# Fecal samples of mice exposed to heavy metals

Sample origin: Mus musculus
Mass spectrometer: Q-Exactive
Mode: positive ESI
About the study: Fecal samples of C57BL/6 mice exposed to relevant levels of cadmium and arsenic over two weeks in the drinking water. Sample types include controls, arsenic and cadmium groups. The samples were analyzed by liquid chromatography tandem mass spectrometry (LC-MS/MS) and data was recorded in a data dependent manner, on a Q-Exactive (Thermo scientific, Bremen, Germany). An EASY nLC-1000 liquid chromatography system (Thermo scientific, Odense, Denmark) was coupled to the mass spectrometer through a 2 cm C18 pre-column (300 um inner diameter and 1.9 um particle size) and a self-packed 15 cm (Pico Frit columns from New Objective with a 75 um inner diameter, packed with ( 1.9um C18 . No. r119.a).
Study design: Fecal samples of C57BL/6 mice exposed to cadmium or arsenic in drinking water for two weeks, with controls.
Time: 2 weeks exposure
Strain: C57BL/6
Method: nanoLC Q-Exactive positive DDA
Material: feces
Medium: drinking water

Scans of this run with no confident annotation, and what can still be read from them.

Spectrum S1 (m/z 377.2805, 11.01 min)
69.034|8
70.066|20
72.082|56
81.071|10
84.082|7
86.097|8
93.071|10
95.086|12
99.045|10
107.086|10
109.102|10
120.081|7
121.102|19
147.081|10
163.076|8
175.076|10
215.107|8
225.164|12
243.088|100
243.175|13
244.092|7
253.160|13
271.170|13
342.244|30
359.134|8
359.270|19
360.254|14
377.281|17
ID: Best ion formula, uncertain: C22H37N2O3+. (p = 0.59).
Fragment ions: 377.281 C22H37N2O3+ (precursor) | 360.254 C22H34NO3+ (loss of NH3) | 359.270 C22H35N2O2+ (loss of H2O) | 342.244 C22H32NO2+ (loss of H2O + NH3) | 243.175 C17H23O+ (loss of C5H14N2O2) | 175.076 C11H11O2+ | 163.076 C10H11O2+ | 147.081 C10H11O+ | 121.102 C9H13+ | 120.081 C8H10N+ | 109.102 C8H13+ | 107.086 C8H11+ | 99.045 C5H7O2+ | 95.086 C7H11+ | 93.071 C7H9+ | 86.097 C5H12N+ | 84.082 C5H10N+ | 81.071 C6H9+ | 72.082 C4H10N+ | 70.066 C4H8N+ | 69.034 C4H5O+
Structure candidates for C22H36N2O3 [M+H]+, most likely first: CCC=CC=C1C(=O)C=CC1(O)CCCCCCCC(=O)NCCCCN (in silico) (8%) | something else (92%)

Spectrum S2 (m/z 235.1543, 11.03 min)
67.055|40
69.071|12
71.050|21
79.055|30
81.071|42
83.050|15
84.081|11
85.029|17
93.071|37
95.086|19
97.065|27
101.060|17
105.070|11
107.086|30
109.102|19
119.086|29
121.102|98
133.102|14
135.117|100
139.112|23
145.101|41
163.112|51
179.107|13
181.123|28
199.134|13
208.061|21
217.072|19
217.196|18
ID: Neutral losses: 2 H2O to 199.134, 3 H2O to 181.123. Small ions: 101.060 C5H9O2+, 84.081 C5H10N+, 71.050 C4H7O+, 69.071 C5H9+, 67.055 C5H7+.

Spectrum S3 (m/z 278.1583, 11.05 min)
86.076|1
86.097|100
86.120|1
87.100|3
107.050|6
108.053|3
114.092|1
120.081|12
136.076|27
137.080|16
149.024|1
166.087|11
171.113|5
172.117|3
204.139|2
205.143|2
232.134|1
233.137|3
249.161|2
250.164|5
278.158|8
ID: Likely Cyclo(Tyr-Leu), CC(C)CC1NC(=O)C(Cc2ccc(O)cc2)NC1=O or a close isomer (C15H20N2O3, [M+H]+). Likely class: Carboxylic acids and derivatives. What was isolated is the M+1 isotope of that ion. (p = 0.79)

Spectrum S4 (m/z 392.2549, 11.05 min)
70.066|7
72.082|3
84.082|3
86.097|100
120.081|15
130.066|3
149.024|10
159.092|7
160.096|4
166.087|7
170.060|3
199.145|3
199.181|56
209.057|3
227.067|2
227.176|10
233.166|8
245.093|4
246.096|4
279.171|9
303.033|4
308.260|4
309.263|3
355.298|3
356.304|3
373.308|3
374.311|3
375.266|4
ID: [M+H]+ of C21H33N3O4; a weak lead is Leu-Leu-Phe, CC(C)CC(N)C(=O)NC(CC(C)C)C(=O)NC(Cc1ccccc1)C(=O)O or something close to it. (p = 0.52).
Fragment ions: 279.171 C15H23N2O3+ (loss of C6H11NO) | 233.166 C14H21N2O+ (loss of C7H13NO3) | 227.176 C12H23N2O2+ (loss of C9H11NO2) | 199.181 C11H23N2O+ (loss of C10H11NO3) | 166.087 C9H12NO2+ | 159.092 C10H11N2+ | 149.024 C8H5O3+ | 120.081 C8H10N+ | 86.097 C5H12N+ | 70.066 C4H8N+
Structure candidates for C21H33N3O4 [M+H]+, most likely first: Leu-Leu-Phe, CC(C)CC(N)C(=O)NC(CC(C)C)C(=O)NC(Cc1ccccc1)C(=O)O (10%) | Ile-Leu-Phe, CCC(C)C(N)C(=O)NC(CC(C)C)C(=O)NC(Cc1ccccc1)C(=O)O (5%) | Leu-Ile-Phe, CCC(C)C(NC(=O)C(N)CC(C)C)C(=O)NC(Cc1ccccc1)C(=O)O (5%) | Ile-Ile-Phe, CCC(C)C(N)C(=O)NC(C(=O)NC(Cc1ccccc1)C(=O)O)C(C)CC (4%) | something else (76%)

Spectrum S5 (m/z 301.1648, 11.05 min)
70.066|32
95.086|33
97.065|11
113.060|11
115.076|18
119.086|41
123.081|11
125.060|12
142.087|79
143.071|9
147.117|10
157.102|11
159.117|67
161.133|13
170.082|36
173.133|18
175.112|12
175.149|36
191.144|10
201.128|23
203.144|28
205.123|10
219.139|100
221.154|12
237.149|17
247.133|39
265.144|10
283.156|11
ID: Neutral losses: H2O to 283.156, 2 H2O to 265.144, 3 H2O to 247.133, CH2O2 + H2O to 237.149. Small ions: 161.133 C12H17+, 147.117 C11H15+, 143.071 C7H11O3+, 125.060 C7H9O2+, 123.081 C8H11O+, 119.086 C9H11+, 115.076 C6H11O2+, 113.060 C6H9O2+, 97.065 C6H9O+, 95.086 C7H11+, 70.066 C4H8N+. Commonly read as 70.066 (proline immonium), though other structures fit.

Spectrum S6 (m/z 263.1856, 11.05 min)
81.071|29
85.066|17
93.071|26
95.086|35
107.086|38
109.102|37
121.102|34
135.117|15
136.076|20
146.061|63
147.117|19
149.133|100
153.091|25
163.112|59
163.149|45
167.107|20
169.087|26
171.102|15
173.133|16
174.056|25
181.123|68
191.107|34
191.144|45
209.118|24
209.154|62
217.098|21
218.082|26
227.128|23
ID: C13H27O5+; most likely C13H26O5 as [M+H]+. No structure assigned. (p = 0.75).
Fragment ions: 209.154 C13H21O2+ (loss of 3 H2O) | 191.144 C13H19O+ (loss of H8O4) | 181.123 C11H17O2+ (loss of C2H10O3) | 173.133 C13H17+ (loss of H10O5) | 167.107 C10H15O2+ (loss of C3H12O3) | 163.149 C12H19+ (loss of CH8O5) | 163.112 C11H15O+ (loss of C2H12O4) | 149.133 C11H17+ (loss of C2H10O5) | 147.117 C11H15+ (loss of C2H12O5) | 135.117 C10H15+ (loss of C3H12O5) | 121.102 C9H13+ (loss of C4H14O5) | 109.102 C8H13+ (loss of C5H14O5) | 107.086 C8H11+ (loss of C5H16O5) | 95.086 C7H11+ (loss of C6H16O5) | 93.071 C7H9+ (loss of C6H18O5) | 85.066 C5H9O+ (loss of C8H18O4) | 81.071 C6H9+ (loss of C7H18O5)

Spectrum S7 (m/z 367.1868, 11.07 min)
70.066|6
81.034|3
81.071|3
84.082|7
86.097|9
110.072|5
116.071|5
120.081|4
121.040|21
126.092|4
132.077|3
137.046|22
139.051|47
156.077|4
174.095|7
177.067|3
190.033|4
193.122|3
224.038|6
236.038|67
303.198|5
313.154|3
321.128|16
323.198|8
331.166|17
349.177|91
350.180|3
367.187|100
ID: Neutral losses: H2O to 349.177, 2 H2O to 331.166. Small ions: 139.051 C6H7N2O2+, 116.071 C5H10NO2+, 110.072 C5H8N3+, 86.097 C5H12N+, 84.082 C5H10N+, 70.066 C4H8N+.

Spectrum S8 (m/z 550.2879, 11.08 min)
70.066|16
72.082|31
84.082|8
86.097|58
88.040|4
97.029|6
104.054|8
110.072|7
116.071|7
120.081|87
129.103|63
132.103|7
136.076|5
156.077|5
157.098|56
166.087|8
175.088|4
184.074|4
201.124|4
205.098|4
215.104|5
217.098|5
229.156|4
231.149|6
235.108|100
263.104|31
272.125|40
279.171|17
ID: Best ion formula, uncertain: C26H40N5O8+. (p = 0.57).
Fragment ions: 279.171 C15H23N2O3+ | 272.125 C11H18N3O5+ | 263.104 C13H15N2O4+ | 235.108 C12H15N2O3+ | 229.156 C11H21N2O3+ | 217.098 C12H13N2O2+ | 215.104 C9H15N2O4+ | 201.124 C9H17N2O3+ | 166.087 C9H12NO2+ | 157.098 C7H13N2O2+ | 156.077 C6H10N3O2+ | 136.076 C8H10NO+ | 132.103 C6H14NO2+ | 129.103 C6H13N2O+ | 120.081 C8H10N+ | 116.071 C5H10NO2+ | 110.072 C5H8N3+ | 97.029 C5H5O2+ | 86.097 C5H12N+ | 84.082 C5H10N+ | 72.082 C4H10N+ | 70.066 C4H8N+
